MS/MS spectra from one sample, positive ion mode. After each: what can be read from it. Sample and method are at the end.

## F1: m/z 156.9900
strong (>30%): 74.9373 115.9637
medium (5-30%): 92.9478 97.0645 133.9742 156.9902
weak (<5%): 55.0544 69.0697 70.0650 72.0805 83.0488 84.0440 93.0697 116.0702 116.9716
Reads as inorganic or metal-containing ion. RT = 3.1 min

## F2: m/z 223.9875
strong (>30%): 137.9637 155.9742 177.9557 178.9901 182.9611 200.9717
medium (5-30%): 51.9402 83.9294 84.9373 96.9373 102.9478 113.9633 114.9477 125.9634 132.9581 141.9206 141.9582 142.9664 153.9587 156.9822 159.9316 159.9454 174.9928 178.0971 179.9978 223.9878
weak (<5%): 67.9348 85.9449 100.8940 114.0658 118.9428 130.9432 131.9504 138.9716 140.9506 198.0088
Reads as inorganic or metal-containing ion. RT = 3.1 min

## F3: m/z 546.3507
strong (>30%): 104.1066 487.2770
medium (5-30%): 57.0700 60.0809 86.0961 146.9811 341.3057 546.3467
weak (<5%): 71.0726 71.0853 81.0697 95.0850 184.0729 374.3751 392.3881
C26H54NNaO7P+; most likely C26H54NO7P as [M+Na]+. No structure assigned. Class: Glycerophospholipids. RT = 3.2 min.
Annotated peaks: m/z 57.0700 C4H9+ | m/z 60.0809 C3H10N+ | m/z 71.0853 C5H11+ | m/z 86.0961 C5H12N+ | m/z 104.1066 C5H14NO+ | m/z 146.9811 C2H5NaO4P+ | m/z 487.2770 C23H45NaO7P+ (C3H9N lost) | m/z 546.3467 precursor

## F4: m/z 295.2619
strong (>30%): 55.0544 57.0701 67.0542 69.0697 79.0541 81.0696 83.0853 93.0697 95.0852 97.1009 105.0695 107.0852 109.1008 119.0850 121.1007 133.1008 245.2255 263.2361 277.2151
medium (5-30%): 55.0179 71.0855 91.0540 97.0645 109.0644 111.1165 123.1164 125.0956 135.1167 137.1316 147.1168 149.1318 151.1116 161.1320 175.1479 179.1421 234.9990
Tentatively the lipid FA 18:1;O methyl ester (C19H36O3, [M+H-H2O]+). RT = 3.2 min.
Annotated peaks: m/z 55.0179 C3H3O+ | m/z 55.0544 C4H7+ | m/z 57.0701 C4H9+ | m/z 67.0542 C5H7+ | m/z 69.0697 C5H9+ | m/z 71.0855 C5H11+ | m/z 79.0541 C6H7+ | m/z 81.0696 C6H9+ | m/z 83.0853 C6H11+ | m/z 91.0540 C7H7+ | m/z 93.0697 C7H9+ | m/z 95.0852 C7H11+ | m/z 97.0645 C6H9O+ | m/z 97.1009 C7H13+ | m/z 105.0695 C8H9+ | m/z 107.0852 C8H11+ | m/z 109.0644 C7H9O+ | m/z 109.1008 C8H13+ | m/z 111.1165 C8H15+ | m/z 119.0850 C9H11+ | m/z 121.1007 C9H13+ | m/z 123.1164 C9H15+ | m/z 125.0956 C8H13O+ | m/z 133.1008 C10H13+ | m/z 135.1167 C10H15+ | m/z 137.1316 C10H17+ | m/z 147.1168 C11H15+ | m/z 149.1318 C11H17+ | m/z 151.1116 C10H15O+ | m/z 161.1320 C12H17+ | m/z 179.1421 C12H19O+ | m/z 245.2255 C18H29+ (CH6O2 lost) | m/z 263.2361 C18H31O+ (CH4O lost)

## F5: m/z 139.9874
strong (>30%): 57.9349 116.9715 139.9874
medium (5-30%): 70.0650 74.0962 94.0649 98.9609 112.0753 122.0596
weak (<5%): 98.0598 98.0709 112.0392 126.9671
Reads as inorganic or metal-containing ion. A better scan would help confirm this. RT = 3.1 min

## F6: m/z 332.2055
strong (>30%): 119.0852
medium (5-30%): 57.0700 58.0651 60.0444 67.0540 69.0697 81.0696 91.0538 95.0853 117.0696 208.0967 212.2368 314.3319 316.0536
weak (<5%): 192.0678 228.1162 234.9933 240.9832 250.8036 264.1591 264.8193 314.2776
Ion formula probably C16H30NO6+. This spectrum alone may not be enough to confirm it. RT = 2.9 min.
Annotated peaks: m/z 57.0700 C4H9+ | m/z 67.0540 C5H7+ | m/z 69.0697 C5H9+ | m/z 81.0696 C6H9+ | m/z 91.0538 C7H7+ | m/z 95.0853 C7H11+ | m/z 117.0696 C9H9+ | m/z 119.0852 C9H11+

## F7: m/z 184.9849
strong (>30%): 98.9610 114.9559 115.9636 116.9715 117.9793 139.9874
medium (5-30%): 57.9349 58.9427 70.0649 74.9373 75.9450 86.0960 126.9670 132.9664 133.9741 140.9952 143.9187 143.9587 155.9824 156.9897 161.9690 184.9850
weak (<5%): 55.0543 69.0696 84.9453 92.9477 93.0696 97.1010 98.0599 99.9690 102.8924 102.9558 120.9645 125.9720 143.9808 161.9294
Reads as inorganic or metal-containing ion. RT = 3.2 min

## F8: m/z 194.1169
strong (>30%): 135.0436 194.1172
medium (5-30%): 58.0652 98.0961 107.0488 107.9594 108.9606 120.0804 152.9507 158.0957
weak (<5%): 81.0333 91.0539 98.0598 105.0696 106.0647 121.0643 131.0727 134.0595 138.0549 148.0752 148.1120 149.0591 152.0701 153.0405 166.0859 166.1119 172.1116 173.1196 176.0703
C11H16NO2+; most likely C11H15NO2 as [M+H]+. No structure assigned. RT = 3.2 min.
Annotated peaks: m/z 58.0652 C3H8N+ | m/z 98.0598 C5H8NO+ (C6H8O lost) | m/z 98.0961 C6H12N+ (C5H4O2 lost) | m/z 107.0488 C7H7O+ (C4H9NO lost) | m/z 120.0804 C8H10N+ (C3H6O2 lost) | m/z 135.0436 C8H7O2+ (C3H9N lost) | m/z 148.0752 C9H10NO+ (C2H6O lost) | m/z 158.0957 C11H12N+ (2 H2O lost) | m/z 194.1172 precursor

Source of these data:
Instrument: Q Exactive
Study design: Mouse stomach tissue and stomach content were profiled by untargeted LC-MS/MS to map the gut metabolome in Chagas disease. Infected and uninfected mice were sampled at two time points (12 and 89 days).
Sample metadata: method: C8 reverse phase, positive ESI, Q Exactive Plus, ddMS2; run type: pooled QC
Title: Mice GIMap Stomach Positive
